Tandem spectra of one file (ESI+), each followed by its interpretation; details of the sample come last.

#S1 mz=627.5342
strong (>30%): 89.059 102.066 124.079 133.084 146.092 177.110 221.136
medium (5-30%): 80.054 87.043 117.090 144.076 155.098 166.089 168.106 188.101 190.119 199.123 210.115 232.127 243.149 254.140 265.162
By mass alone: 89.059 C4H9O2+, 87.043 C4H7O2+. Observed at 4.3 min.

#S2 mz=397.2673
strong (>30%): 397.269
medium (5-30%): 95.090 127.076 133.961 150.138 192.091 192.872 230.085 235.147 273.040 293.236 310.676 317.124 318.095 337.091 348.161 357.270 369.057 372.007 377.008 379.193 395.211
Ion formula probably C24H38NaO3+. Another ion of the same compound would help confirm this. Observed at 4.3 min.

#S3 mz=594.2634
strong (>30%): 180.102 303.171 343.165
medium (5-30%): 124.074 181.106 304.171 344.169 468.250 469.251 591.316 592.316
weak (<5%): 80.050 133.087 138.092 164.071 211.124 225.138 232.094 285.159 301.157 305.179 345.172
Ion formula probably C33H37N3NaO6+. Another ion of the same compound would help confirm this. Confidence 0.77. Observed at 4.7 min.
Fragment ions: 164.071 C9H10NO2+

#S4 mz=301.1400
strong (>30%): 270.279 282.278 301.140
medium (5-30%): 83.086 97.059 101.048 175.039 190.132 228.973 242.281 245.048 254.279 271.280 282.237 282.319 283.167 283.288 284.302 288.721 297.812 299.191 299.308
Ion formula probably C16H22NaO4+. This scan alone may not settle the call. Observed at 6.0 min.

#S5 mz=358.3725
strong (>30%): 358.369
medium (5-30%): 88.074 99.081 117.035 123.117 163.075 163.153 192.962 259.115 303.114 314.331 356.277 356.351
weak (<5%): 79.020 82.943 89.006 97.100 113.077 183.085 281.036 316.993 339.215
Ion formula probably C22H48NO2+. This scan alone may not settle the call. Observed at 6.4 min.

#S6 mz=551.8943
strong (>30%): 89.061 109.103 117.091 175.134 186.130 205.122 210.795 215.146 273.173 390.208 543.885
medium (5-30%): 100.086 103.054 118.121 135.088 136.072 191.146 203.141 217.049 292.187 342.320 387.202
By mass alone: 118.121 C6H16NO+, 109.103 C8H13+, 89.061 C4H9O2+. Observed at 6.7 min.

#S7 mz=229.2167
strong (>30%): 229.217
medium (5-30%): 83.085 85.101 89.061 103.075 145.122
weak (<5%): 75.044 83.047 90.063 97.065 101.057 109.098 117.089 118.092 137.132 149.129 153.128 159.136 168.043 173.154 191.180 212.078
Ion C14H29O2+, likely [M+H]+ of C14H28O2; structure open. Likely class: Fatty Acyls. Confidence 0.94. Observed at 6.7 min.
Fragment ions: 75.044 C3H7O2+; 83.047 C5H7O+; 83.085 C6H11+; 85.101 C6H13+; 97.065 C6H9O+; 103.075 C5H11O2+; 145.122 C8H17O2+ loss of C6H12; 173.154 C10H21O2+ loss of C4H8; 229.217 C14H29O2+ (precursor)

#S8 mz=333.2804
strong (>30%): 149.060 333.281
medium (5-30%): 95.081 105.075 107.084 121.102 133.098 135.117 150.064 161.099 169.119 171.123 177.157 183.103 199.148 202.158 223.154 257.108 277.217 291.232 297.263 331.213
Ion formula probably C20H38NaO2+. Another ion of the same compound would help confirm this. Observed at 7.5 min.

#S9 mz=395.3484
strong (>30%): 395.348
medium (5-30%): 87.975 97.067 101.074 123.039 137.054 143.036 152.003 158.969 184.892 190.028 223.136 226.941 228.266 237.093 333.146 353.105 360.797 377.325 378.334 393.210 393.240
By mass alone: 97.067 C6H9O+. Observed at 8.6 min.

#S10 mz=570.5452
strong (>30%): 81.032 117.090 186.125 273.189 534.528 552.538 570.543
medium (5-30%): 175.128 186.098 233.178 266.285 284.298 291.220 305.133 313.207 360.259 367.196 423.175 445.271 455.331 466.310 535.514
Ion formula probably C35H72NO4+. Observed at 8.7 min.

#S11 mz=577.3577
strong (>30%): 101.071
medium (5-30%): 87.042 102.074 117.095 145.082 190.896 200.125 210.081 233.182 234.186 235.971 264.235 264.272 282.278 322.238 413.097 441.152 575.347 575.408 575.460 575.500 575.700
By mass alone: 101.071 C4H9N2O+, 87.042 C4H7O2+. Observed at 8.7 min.

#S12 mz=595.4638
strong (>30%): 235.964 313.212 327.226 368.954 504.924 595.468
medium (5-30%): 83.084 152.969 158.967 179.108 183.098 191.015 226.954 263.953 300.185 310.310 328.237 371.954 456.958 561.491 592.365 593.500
By mass alone: 83.084 C6H11+. Observed at 10.3 min.

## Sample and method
Source: Homo sapiens
MS platform: impact
Study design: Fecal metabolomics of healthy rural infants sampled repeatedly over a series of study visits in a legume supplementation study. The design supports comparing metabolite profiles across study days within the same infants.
Extract: ethanol-water (9:1)
Material: feces
Method: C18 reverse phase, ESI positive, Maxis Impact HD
Clinical group: healthy
Time: day 2
Title: Malawi Legume Study
